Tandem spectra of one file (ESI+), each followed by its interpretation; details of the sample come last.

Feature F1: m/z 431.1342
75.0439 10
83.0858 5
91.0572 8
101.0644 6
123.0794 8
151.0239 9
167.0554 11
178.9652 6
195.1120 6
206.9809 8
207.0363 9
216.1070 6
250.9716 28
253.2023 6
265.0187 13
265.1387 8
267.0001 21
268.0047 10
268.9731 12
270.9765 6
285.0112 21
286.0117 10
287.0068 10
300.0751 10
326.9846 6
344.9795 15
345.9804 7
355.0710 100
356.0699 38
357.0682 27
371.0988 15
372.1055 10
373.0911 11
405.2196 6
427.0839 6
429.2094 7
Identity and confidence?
By mass alone: 83.0858 C6H11+, 75.0439 C3H7O2+. RT 334 s.

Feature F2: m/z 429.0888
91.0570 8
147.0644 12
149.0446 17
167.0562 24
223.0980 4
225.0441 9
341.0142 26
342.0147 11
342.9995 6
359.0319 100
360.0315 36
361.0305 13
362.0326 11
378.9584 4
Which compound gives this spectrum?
Tentative composition C19H22KN2O5S+. RT 317 s.

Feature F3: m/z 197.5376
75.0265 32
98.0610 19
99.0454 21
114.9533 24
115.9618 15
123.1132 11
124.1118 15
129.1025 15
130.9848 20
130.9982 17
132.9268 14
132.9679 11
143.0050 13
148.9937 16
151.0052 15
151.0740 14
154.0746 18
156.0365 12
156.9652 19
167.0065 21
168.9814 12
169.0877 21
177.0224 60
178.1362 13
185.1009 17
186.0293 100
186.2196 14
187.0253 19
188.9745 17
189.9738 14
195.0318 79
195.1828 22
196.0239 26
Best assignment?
Unknown. RT 343 s.

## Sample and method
Sample origin: Eggerthella lenta
Acquired on: maXis
Preparation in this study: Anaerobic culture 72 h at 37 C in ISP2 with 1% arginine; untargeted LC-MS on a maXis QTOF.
Strain: A2
Method: maXis
Time: 72 h
Medium: ISP2 with 1% arginine
Setting: anaerobic, 37 C
Data set: UCSF E lenta cultures of 30 isolates
Keywords: culture
Accession: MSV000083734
